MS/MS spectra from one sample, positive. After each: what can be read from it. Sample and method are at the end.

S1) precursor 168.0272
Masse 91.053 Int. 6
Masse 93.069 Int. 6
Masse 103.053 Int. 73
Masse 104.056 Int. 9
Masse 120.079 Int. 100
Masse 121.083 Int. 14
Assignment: Composition C7H6NO4+; not identified further. Some main peaks are unassigned, so the spectrum may be mixed. Retention time: 0.5 min.

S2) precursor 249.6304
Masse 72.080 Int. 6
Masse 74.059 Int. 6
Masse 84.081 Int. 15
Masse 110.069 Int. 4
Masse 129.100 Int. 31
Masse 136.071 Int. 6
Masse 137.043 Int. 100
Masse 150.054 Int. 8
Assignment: Unknown. Retention time: 0.6 min.

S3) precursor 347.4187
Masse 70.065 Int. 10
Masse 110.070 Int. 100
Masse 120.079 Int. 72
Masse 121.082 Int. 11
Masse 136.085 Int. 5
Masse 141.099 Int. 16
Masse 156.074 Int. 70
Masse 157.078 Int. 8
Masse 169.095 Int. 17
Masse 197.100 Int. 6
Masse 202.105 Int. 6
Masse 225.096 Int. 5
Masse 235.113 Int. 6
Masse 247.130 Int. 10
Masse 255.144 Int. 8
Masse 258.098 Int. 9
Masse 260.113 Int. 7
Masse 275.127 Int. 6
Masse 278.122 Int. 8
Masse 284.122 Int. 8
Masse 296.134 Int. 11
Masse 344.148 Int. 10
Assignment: Small ions: 120.079 C8H10N+, 110.070 C5H8N3+, 70.065 C4H8N+. Commonly read as 120.079 (phenylalanine immonium), 110.070 (histidine immonium), though other structures fit. Retention time: 3.0 min.

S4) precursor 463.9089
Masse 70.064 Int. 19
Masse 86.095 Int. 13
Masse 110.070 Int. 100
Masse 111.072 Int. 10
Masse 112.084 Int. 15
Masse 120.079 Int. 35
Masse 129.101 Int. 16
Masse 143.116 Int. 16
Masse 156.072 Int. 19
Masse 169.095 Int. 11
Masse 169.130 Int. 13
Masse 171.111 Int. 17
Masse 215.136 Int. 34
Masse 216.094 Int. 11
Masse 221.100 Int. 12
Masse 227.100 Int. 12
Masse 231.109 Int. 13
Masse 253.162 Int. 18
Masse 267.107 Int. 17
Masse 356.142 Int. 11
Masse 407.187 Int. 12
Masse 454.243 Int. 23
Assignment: Small ions: 120.079 C8H10N+, 110.070 C5H8N3+, 86.095 C5H12N+, 70.064 C4H8N+. Commonly read as 120.079 (phenylalanine immonium), 110.070 (histidine immonium), 70.064 (proline immonium), though other structures fit. Retention time: 3.1 min.

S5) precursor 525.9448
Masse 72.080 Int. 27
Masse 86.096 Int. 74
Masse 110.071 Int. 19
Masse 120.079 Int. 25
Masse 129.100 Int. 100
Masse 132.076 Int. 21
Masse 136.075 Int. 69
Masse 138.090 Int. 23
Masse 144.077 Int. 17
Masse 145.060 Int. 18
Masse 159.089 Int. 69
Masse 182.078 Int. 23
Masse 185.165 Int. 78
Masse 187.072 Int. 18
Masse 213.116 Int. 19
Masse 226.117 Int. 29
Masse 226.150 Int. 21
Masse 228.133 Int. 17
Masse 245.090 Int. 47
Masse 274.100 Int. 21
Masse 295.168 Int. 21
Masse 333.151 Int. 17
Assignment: Small ions: 136.075 C8H10NO+, 86.096 C5H12N+, 72.080 C4H10N+. Commonly read as 136.075 (tyrosine immonium), 86.096 (leucine or isoleucine immonium), though other structures fit. Retention time: 3.2 min.

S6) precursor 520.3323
Masse 86.096 Int. 45
Masse 89.058 Int. 50 C4H9O2+
Masse 110.068 Int. 33
Masse 120.080 Int. 52
Masse 129.101 Int. 83
Masse 130.048 Int. 26
Masse 133.084 Int. 100 C6H13O3+
Masse 136.074 Int. 73
Masse 147.110 Int. 26
Masse 155.082 Int. 28
Masse 159.079 Int. 31 C11H11O+
Masse 177.108 Int. 39
Masse 185.164 Int. 51
Masse 187.146 Int. 28 C14H19+
Masse 201.121 Int. 30
Masse 214.161 Int. 32
Masse 229.098 Int. 39 C18H13+
Masse 247.111 Int. 49
Masse 279.133 Int. 30
Masse 503.309 Int. 37
Assignment: Tentative composition C22H50NO12+. A better scan would help confirm this. Retention time: 3.2 min.

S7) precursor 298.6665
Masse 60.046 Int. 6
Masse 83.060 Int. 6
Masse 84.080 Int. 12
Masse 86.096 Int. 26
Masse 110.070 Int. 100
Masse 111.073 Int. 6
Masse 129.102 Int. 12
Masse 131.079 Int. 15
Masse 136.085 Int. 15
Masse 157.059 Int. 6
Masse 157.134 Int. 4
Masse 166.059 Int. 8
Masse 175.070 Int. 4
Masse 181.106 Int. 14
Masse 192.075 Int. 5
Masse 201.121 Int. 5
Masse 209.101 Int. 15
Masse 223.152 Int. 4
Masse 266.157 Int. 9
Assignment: Small ions: 86.096 C5H12N+, 84.080 C5H10N+, 83.060 C4H7N2+. Commonly read as 86.096 (leucine or isoleucine immonium), though other structures fit. Retention time: 3.3 min.

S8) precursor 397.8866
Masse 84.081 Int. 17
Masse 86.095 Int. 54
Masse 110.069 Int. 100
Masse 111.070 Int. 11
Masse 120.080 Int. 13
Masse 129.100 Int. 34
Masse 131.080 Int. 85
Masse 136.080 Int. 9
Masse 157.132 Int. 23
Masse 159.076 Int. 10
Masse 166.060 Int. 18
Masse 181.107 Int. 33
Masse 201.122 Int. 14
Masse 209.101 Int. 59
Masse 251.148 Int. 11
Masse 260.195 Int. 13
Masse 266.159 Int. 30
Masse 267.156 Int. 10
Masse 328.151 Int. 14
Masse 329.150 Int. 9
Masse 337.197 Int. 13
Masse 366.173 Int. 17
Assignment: Small ions: 131.080 C5H11N2O2+, 120.080 C8H10N+, 110.069 C5H8N3+, 86.095 C5H12N+, 84.081 C5H10N+. Commonly read as 110.069 (histidine immonium), 86.095 (leucine or isoleucine immonium), 84.081 (lysine or pipecolate immonium), though other structures fit. Retention time: 3.3 min.

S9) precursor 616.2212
Masse 148.002 Int. 27
Masse 335.235 Int. 15
Masse 375.227 Int. 8
Masse 393.240 Int. 55
Masse 394.242 Int. 14
Masse 411.249 Int. 48
Masse 412.255 Int. 13
Masse 460.251 Int. 12
Masse 478.263 Int. 22 C22H40NO10+
Masse 479.265 Int. 6
Masse 482.234 Int. 7
Masse 500.244 Int. 24
Masse 501.246 Int. 7
Masse 518.255 Int. 51
Masse 519.256 Int. 16
Masse 534.218 Int. 45
Masse 535.222 Int. 18
Masse 536.265 Int. 100
Masse 537.268 Int. 32
Masse 538.265 Int. 8
Masse 540.007 Int. 11
Masse 552.229 Int. 11 C26H41NaO9S+•
Assignment: Likely formula C26H43NO10S2 ([M+Na]+, ion C26H43NNaO10S2+). Likely class: Steroids and steroid derivatives. Retention time: 3.7 min.

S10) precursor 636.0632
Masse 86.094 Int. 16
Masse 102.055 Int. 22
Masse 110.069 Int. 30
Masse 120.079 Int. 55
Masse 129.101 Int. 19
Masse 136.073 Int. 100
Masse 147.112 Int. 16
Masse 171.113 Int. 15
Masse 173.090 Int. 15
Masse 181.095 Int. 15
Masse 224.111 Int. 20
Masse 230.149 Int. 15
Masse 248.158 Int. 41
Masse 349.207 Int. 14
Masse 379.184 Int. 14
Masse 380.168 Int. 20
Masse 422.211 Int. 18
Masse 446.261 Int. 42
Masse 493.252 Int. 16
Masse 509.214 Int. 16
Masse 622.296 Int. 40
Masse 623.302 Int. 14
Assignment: Small ions: 173.090 C7H13N2O3+, 102.055 C4H8NO2+. Retention time: 4.2 min.

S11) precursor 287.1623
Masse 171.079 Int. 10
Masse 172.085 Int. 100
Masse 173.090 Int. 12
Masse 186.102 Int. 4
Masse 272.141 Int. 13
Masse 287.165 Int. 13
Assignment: Tentative composition C18H23O3+. Some main peaks are unassigned, so the spectrum may be mixed. Retention time: 4.3 min.

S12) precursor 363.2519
Masse 105.069 Int. 27 C8H9+
Masse 121.099 Int. 41 C9H13+
Masse 131.084 Int. 20 C10H11+
Masse 133.099 Int. 31 C10H13+
Masse 135.116 Int. 18 C10H15+
Masse 145.100 Int. 36 C11H13+
Masse 147.116 Int. 40 C11H15+
Masse 157.100 Int. 21 C12H13+
Masse 159.114 Int. 100 C12H15+
Masse 161.132 Int. 23
Masse 173.130 Int. 31 C13H17+
Masse 185.131 Int. 19 C14H17+
Masse 213.164 Int. 22
Masse 251.180 Int. 25
Masse 253.194 Int. 90 C19H25+
Masse 271.204 Int. 48 C19H27O+ (C3H8O3 lost)
Masse 281.225 Int. 27 C21H29+ (CH6O4 lost)
Masse 299.238 Int. 31
Masse 309.219 Int. 20 C22H29O+ (3 H2O lost)
Masse 327.231 Int. 77
Masse 328.235 Int. 21
Masse 345.241 Int. 29 C22H33O3+ (H2O lost)
Assignment: Likely formula C22H34O4 ([M+H]+, ion C22H35O4+). Likely class: Steroids and steroid derivatives. Retention time: 4.4 min.
Structure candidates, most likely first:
  Dinorhyocholic acid, CC(C(=O)O)C1CCC2C3C(O)C(O)C4CC(O)CCC4(C)C3CCC12C as [M+H-H2O]+ 12%
  CC1C(=O)OC2CC3C4CCC5CC(O)C(O)CC5(C)C4CCC3(C)C21 as [M+H]+ 9%
  CC(C(=O)O)C1CCC2C3CCC4CC(O)CCC4(C)C3C(=O)CC12C as [M+H]+ 8%
  Dinoravicholic acid, CC(C(=O)O)C1C(O)CC2C3C(O)CC4CC(O)CCC4(C)C3CCC21C as [M+H-H2O]+ 7%
  something else 64%

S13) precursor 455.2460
Masse 95.086 Int. 17
Masse 107.083 Int. 22
Masse 109.100 Int. 24 C8H13+
Masse 119.083 Int. 15
Masse 121.101 Int. 16 C9H13+
Masse 133.099 Int. 23 C10H13+
Masse 135.115 Int. 38 C10H15+
Masse 147.116 Int. 33 C11H15+
Masse 149.094 Int. 17 C10H13O+
Masse 149.129 Int. 30
Masse 161.130 Int. 29 C12H17+
Masse 189.160 Int. 17
Masse 201.163 Int. 18
Masse 203.178 Int. 22 C15H23+
Masse 215.179 Int. 18 C16H23+
Masse 235.167 Int. 15 C15H23O2+
Masse 247.167 Int. 20 C16H23O2+
Masse 249.182 Int. 25 C16H25O2+
Masse 261.183 Int. 24 C17H25O2+
Masse 263.199 Int. 34 C17H27O2+
Masse 357.279 Int. 100
Masse 358.280 Int. 35
Assignment: Composition C24H39O6S+; not identified further. Likely class: Steroids and steroid derivatives. Retention time: 4.8 min.

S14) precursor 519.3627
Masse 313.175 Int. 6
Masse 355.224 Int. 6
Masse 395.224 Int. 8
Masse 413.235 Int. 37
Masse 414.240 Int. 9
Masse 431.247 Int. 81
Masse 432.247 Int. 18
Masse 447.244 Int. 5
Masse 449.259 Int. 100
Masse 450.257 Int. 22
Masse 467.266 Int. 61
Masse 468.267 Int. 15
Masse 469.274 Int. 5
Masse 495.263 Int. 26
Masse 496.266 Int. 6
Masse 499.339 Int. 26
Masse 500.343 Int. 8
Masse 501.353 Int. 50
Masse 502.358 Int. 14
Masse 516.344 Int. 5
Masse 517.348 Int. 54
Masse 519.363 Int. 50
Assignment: Likely formula C29H52O6 ([M+Na]+, ion C29H52NaO6+). Some main peaks are unassigned, so the spectrum may be mixed. Retention time: 5.6 min.

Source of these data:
Organism: Mus musculus
Acquired on: impact
Preparation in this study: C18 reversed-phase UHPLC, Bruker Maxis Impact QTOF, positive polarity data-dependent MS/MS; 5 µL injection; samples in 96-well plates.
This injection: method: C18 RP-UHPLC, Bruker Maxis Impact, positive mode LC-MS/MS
Keywords: GNPS, Metabolomics, mus musculus
